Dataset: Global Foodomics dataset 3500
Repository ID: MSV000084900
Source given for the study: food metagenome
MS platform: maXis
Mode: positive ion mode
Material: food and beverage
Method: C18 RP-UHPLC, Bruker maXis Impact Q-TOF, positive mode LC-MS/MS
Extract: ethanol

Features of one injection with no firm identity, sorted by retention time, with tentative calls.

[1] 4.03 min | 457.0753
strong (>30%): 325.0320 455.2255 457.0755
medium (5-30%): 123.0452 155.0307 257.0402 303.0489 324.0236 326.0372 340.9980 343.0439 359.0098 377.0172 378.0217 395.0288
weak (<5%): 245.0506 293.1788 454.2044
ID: [M+Na]+ of C20H18O11; a weak lead is avicularin, O=c1c(OC2OC(CO)C(O)C2O)c(-c2ccc(O)c(O)c2)oc2cc(O)cc(O)c12 or something close to it. Class: Flavonoids.
Peak assignments: 457.0755 = precursor | 325.0320 = C15H10NaO7+ | 324.0236 = C15H9NaO7+• | 155.0307 = C5H8NaO4+
Possible structures for C20H18O11 [M+Na]+ (probability): avicularin, O=c1c(OC2OC(CO)C(O)C2O)c(-c2ccc(O)c(O)c2)oc2cc(O)cc(O)c12 34% | O=c1c(O)c(-c2ccc(O)c(OC3OC(CO)C(O)C3O)c2)oc2cc(O)cc(O)c12 5% | O=c1cc(-c2ccc(O)c(O)c2)oc2cc(O)c(OC3OC(CO)C(O)C3O)c(O)c12 4% | not listed 57%

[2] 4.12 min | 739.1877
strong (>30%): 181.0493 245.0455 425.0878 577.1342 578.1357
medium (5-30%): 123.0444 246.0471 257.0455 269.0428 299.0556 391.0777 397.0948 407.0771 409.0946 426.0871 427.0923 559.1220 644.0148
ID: Likely formula C36H34O17 ([M+H]+, ion C36H35O17+).
Peak assignments: 577.1342 = C30H25O12+ | 559.1220 = C30H23O11+ | 425.0878 = C22H17O9+ | 407.0771 = C22H15O8+ | 299.0556 = C16H11O6+ | 257.0455 = C14H9O5+ | 245.0455 = C13H9O5+ | 181.0493 = C9H9O4+ | 123.0444 = C7H7O2+

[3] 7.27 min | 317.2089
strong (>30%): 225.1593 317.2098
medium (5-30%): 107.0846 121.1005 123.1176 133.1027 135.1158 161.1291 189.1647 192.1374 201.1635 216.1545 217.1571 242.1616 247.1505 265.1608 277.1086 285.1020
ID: The ion is C18H30NaO3+. This ion alone may not settle the call.

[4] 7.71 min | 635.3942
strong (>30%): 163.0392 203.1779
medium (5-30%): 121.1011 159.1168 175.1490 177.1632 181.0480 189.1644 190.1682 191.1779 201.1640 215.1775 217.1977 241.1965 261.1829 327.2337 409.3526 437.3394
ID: Fragments with one fitting formula: 159.1168 C12H15+, 121.1011 C9H13+. Formula: undetermined. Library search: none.

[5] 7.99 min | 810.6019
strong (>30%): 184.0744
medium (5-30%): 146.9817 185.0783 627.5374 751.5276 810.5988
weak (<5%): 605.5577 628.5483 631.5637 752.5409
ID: The ion is C44H86NNaO8P+.

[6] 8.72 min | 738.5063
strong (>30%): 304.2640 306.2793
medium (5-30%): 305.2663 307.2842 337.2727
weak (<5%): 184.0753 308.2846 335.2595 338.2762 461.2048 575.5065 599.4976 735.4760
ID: Likely formula C41H72NO8P ([M+H]+, ion C41H73NO8P+). Class: Glycerophospholipids.
Peak assignments: 337.2727 = C21H37O3+ | 306.2793 = C20H36NO+ | 304.2640 = C20H34NO+ | 184.0753 = C12H10NO+
Possible structures for C41H72NO8P [M+H]+ (probability): CCC=CCC=CCC=CCCCCCCCC(=O)OCC(O)COP(=O)(O)OCCNC(=O)CCCCCCCC=CCC=CCCCCC 30% | not listed 70%

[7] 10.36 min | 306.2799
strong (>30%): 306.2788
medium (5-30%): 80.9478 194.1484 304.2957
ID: Best ion formula, uncertain: C20H36NO+.

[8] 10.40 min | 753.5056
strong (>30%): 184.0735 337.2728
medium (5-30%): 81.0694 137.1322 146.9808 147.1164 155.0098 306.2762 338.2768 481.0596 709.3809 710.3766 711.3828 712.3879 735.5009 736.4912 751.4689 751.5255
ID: Fragments with one fitting formula: 147.1164 C11H15+, 137.1322 C10H17+, 81.0694 C6H9+. Formula: undetermined. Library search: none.

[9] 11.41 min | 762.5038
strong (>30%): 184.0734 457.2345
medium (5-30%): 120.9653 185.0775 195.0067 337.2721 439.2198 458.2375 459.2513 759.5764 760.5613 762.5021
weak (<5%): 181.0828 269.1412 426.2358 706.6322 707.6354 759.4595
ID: The ion is C41H74NNaO8P+. Class: Glycerophospholipids.
Peak assignments: 762.5021 = precursor | 459.2513 = C23H40O7P+ | 337.2721 = C19H38NaO3+
